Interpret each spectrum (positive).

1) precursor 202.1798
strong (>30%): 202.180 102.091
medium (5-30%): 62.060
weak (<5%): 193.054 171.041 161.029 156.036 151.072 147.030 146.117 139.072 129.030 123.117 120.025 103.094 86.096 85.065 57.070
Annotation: Likely 4-Hydroxy-1-(2-hydroxyethyl)-2,2,6,6-tetramethylpiperidine, CC1(C)CC(O)CC(C)(C)N1CCO (C11H23NO2, [M+H]+). RT = 15 s.
Peaks:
  62.060 = C2H8NO+
  85.065 = C5H9O+
  102.091 = C5H12NO+
  123.117 = C9H15+ loss of C2H9NO2
  146.117 = C7H16NO2+ loss of C4H8
  202.180 = C11H24NO2+ precursor
Ranked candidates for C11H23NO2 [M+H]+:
  4-Hydroxy-1-(2-hydroxyethyl)-2,2,6,6-tetramethylpiperidine, CC1(C)CC(O)CC(C)(C)N1CCO 0.76
  1-(2-hydroxyethyl)-2,2,5,6-tetramethylpiperidin-4-ol, CC1C(O)CC(C)(C)N(CCO)C1C 0.04
  1-(2-hydroxyethyl)-2,2,5,5-tetramethylpiperidin-4-ol, CC1(C)CN(CCO)C(C)(C)CC1O 0.04
  other 0.16

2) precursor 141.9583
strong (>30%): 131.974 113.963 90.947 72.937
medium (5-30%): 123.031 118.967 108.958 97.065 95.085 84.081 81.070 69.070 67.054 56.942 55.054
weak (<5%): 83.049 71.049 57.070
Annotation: Reads as inorganic or metal-containing ion. RT = 12 s

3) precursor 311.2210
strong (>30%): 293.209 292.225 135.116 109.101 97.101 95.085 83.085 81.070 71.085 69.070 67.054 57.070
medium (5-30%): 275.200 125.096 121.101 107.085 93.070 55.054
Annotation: The ion is C18H31O4+. RT = 11 s.
Peaks:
  55.054 = C4H7+
  57.070 = C4H9+
  67.054 = C5H7+
  69.070 = C5H9+
  71.085 = C5H11+
  81.070 = C6H9+
  83.085 = C6H11+
  93.070 = C7H9+
  95.085 = C7H11+
  97.101 = C7H13+
  107.085 = C8H11+
  109.101 = C8H13+
  121.101 = C9H13+
  125.096 = C8H13O+
  135.116 = C10H15+
  275.200 = C18H27O2+ loss of 2 H2O

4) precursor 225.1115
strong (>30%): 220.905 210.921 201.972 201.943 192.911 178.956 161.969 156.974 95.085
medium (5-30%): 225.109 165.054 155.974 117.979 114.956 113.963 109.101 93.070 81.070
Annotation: Ion formula probably C12H17O4+. Some main peaks are unassigned, so the spectrum may be mixed. RT = 13 s

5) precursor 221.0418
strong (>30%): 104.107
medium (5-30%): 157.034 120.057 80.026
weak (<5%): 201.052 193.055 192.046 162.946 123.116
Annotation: Ion formula probably C6H14KO6+. Another ion of the same compound would help confirm this. Some main peaks are unassigned, so the spectrum may be mixed. RT = 15 s

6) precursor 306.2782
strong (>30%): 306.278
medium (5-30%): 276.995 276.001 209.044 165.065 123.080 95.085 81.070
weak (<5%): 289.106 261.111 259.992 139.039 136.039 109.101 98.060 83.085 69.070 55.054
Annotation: Ion formula probably C20H36NO+. RT = 11 s

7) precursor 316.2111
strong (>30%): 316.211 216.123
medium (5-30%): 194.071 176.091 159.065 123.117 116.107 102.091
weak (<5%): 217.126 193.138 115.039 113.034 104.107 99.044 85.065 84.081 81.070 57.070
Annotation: Tentatively COC(=O)CCC(=O)OCCN1C(C)(C)CC(O)CC1(C)C (C16H29NO5, [M+H]+). RT = 16 s.
Peaks:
  84.081 = C5H10N+
  85.065 = C5H9O+
  102.091 = C5H12NO+
  115.039 = C5H7O3+
  116.107 = C6H14NO+
  123.117 = C9H15+
  159.065 = C7H11O4+
  176.091 = C7H14NO4+
  216.123 = C10H18NO4+
  316.211 = C16H30NO5+ precursor
Ranked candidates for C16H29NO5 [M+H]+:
  COC(=O)CCC(=O)OCCN1C(C)(C)CC(O)CC1(C)C 0.63
  C=C(CC(=O)OC)OOCCN1C(C)(C)CC(O)CC1(C)C 0.06
  COC(=O)CCC(=O)OCCN1C(C)(C)CCC(O)C1(C)C 0.03
  other 0.28

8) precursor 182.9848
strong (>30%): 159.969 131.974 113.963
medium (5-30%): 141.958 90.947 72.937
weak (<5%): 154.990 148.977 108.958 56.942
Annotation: Reads as inorganic or metal-containing ion. RT = 13 s

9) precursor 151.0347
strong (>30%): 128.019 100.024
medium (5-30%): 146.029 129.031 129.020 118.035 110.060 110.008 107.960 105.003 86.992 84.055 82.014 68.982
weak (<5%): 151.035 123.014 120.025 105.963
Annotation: Reads as magnesium adduct ion (MgC5H7N2O2+). RT = 17 s

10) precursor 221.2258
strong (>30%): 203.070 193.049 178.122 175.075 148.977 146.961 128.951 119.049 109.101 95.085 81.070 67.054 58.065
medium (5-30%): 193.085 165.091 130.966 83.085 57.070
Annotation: The ion is C16H29+. This scan alone may not settle the call. Some main peaks are unassigned, so the spectrum may be mixed. RT = 12 s

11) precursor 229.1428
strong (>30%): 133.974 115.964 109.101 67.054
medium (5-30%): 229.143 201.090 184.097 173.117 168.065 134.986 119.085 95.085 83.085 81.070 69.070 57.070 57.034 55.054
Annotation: Likely formula C12H20O4 ([M+H]+, ion C12H21O4+). RT = 12 s.
Peaks:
  55.054 = C4H7+
  57.034 = C3H5O+
  57.070 = C4H9+
  67.054 = C5H7+
  69.070 = C5H9+
  81.070 = C6H9+
  83.085 = C6H11+
  95.085 = C7H11+
  109.101 = C8H13+
  119.085 = C9H11+
  173.117 = C9H17O3+ loss of C3H4O
  229.143 = C12H21O4+ precursor

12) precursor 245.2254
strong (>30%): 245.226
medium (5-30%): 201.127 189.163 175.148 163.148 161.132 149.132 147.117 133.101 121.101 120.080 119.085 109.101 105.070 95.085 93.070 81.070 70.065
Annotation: Losses from the precursor: C4H8 to 189.163. By mass alone: 163.148 C12H19+, 161.132 C12H17+, 149.132 C11H17+, 147.117 C11H15+, 133.101 C10H13+, 121.101 C9H13+, 119.085 C9H11+, 109.101 C8H13+, 105.070 C8H9+, 95.085 C7H11+, 93.070 C7H9+, 81.070 C6H9+. No formula scored well. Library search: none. RT = 8 s

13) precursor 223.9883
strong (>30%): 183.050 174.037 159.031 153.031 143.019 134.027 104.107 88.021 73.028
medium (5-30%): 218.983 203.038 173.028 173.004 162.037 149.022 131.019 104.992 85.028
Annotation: Reads as inorganic or metal-containing ion. This scan alone may not settle the call. RT = 14 s

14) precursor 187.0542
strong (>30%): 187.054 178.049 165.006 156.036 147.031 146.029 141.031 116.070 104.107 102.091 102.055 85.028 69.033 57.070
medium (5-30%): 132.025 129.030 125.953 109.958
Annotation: By mass alone: 102.055 C4H8NO2+, 85.028 C4H5O2+, 69.033 C4H5O+, 57.070 C4H9+. No formula scored well. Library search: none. RT = 17 s

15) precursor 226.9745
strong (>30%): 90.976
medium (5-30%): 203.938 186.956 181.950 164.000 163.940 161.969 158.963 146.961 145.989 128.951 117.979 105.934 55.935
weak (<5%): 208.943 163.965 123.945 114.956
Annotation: Reads as inorganic or metal-containing ion. RT = 13 s

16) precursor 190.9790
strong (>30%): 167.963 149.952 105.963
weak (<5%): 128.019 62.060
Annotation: Reads as inorganic or metal-containing ion. RT = 17 s

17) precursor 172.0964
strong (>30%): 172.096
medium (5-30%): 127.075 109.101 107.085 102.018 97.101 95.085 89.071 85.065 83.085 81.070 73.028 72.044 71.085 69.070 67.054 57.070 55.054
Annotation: Likely formula C8H13NO3 ([M+H]+, ion C8H14NO3+). RT = 6 s.
Peaks:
  55.054 = C4H7+
  57.070 = C4H9+
  67.054 = C5H7+
  69.070 = C5H9+
  71.085 = C5H11+
  72.044 = C3H6NO+
  73.028 = C3H5O2+ loss of C5H9NO
  81.070 = C6H9+ loss of C2H5NO3
  83.085 = C6H11+ loss of C2H3NO3
  85.065 = C5H9O+ loss of C3H5NO2
  95.085 = C7H11+ loss of CH3NO3
  97.101 = C7H13+ loss of CHNO3
  102.018 = C3H4NO3+ loss of C5H10
  127.075 = C7H11O2+ loss of CH3NO
  172.096 = C8H14NO3+ precursor

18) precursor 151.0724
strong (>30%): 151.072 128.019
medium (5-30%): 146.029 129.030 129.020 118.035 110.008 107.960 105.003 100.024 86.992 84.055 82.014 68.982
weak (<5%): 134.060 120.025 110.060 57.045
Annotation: By mass alone: 110.060 C6H8NO+, 84.055 C3H6N3+. No formula scored well. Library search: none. RT = 15 s

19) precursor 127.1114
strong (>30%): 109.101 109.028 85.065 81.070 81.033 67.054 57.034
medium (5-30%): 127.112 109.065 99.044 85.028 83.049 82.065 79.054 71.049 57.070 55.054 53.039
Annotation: Likely formula C8H14O ([M+H]+, ion C8H15O+). RT = 7 s.
Peaks:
  53.039 = C4H5+ loss of C4H10O
  55.054 = C4H7+ loss of C4H8O
  57.034 = C3H5O+ loss of C5H10
  57.070 = C4H9+ loss of C4H6O
  67.054 = C5H7+ loss of C3H8O
  71.049 = C4H7O+ loss of C4H8
  79.054 = C6H7+ loss of C2H8O
  81.070 = C6H9+ loss of C2H6O
  83.049 = C5H7O+ loss of C3H8
  85.065 = C5H9O+ loss of C3H6
  109.101 = C8H13+ loss of H2O
  127.112 = C8H15O+ precursor

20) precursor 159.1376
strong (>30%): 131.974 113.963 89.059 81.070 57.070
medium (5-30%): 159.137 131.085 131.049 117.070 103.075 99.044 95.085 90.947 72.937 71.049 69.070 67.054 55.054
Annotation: Likely formula C9H18O2 ([M+H]+, ion C9H19O2+). RT = 9 s

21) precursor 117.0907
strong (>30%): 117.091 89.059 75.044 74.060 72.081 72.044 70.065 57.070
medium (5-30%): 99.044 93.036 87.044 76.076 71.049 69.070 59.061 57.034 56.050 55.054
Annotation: Losses from the precursor: C2H4 to 89.059, C3H6 to 75.044, C2H6O to 71.049, C2H4O2 to 57.070. By mass alone: 89.059 C4H9O2+, 87.044 C4H7O2+, 76.076 C3H10NO+, 75.044 C3H7O2+, 74.060 C3H8NO+, 72.081 C4H10N+, 72.044 C3H6NO+, 71.049 C4H7O+, 70.065 C4H8N+, 69.070 C5H9+, 59.061 C2H7N2+, 57.070 C4H9+, 57.034 C3H5O+, 56.050 C3H6N+, 55.054 C4H7+. Commonly read as 89.059 (polyethylene glycol unit), 70.065 (proline immonium), though other structures fit. No formula scored well. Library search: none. RT = 8 s

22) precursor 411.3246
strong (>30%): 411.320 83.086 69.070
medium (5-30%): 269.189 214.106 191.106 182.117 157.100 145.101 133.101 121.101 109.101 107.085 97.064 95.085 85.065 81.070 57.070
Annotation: Formula candidates: C28H43O2+ 0.82. If C28H43O2+: fragments: 269.189 C19H25O+, 191.106 C12H15O2+, 157.100 C12H13+, 145.101 C11H13+, 133.101 C10H13+, 121.101 C9H13+, 109.101 C8H13+, 107.085 C8H11+, 97.064 C6H9O+, 95.085 C7H11+, 85.065 C5H9O+, 83.086 C6H11+, 81.070 C6H9+, 69.070 C5H9+, 57.070 C4H9+. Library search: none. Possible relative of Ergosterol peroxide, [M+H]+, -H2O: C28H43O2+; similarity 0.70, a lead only. RT = 12 s

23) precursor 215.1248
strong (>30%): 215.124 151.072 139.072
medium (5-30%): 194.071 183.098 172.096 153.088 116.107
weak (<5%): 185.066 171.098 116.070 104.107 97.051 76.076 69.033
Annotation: Tentatively 2-N,4-N-bis(methoxymethyl)-1,3,5-triazine-2,4,6-triamine, COCNc1nc(N)nc(NCOC)n1 (C7H14N6O2, [M+H]+). Likely class: Triazines. RT = 15 s.
Peaks:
  183.098 = C6H11N6O+ loss of CH4O
  215.124 = C7H15N6O2+ precursor
Ranked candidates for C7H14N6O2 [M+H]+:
  2-N,4-N-bis(methoxymethyl)-1,3,5-triazine-2,4,6-triamine, COCNc1nc(N)nc(NCOC)n1 0.67
  2-N,2-N-bis(methoxymethyl)-1,3,5-triazine-2,4,6-triamine, COCN(COC)c1nc(N)nc(N)n1 0.10
  other 0.23

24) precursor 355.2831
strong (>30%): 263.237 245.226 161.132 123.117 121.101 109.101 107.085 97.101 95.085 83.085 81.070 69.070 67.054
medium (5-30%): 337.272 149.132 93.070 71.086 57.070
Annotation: Likely formula C21H38O4 ([M+H]+, ion C21H39O4+). RT = 10 s.
Peaks:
  57.070 = C4H9+
  67.054 = C5H7+
  69.070 = C5H9+
  71.086 = C5H11+
  81.070 = C6H9+
  83.085 = C6H11+
  93.070 = C7H9+
  95.085 = C7H11+
  97.101 = C7H13+
  107.085 = C8H11+
  109.101 = C8H13+
  121.101 = C9H13+
  123.117 = C9H15+
  149.132 = C11H17+
  161.132 = C12H17+
  245.226 = C18H29+
  263.237 = C18H31O+ loss of C3H8O3
  337.272 = C21H37O3+ loss of H2O

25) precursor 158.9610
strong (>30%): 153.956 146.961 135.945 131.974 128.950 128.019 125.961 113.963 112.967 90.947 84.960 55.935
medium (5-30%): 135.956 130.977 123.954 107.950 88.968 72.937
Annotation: Reads as inorganic or metal-containing ion. RT = 14 s

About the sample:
Organism: Alternaria
Instrument: Q Exactive
Time: 3 weeks
Method: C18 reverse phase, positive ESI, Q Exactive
Material: fungal culture extract
Extract: ethyl acetate
Dataset: Chemical and Genetic Fungal Diversity
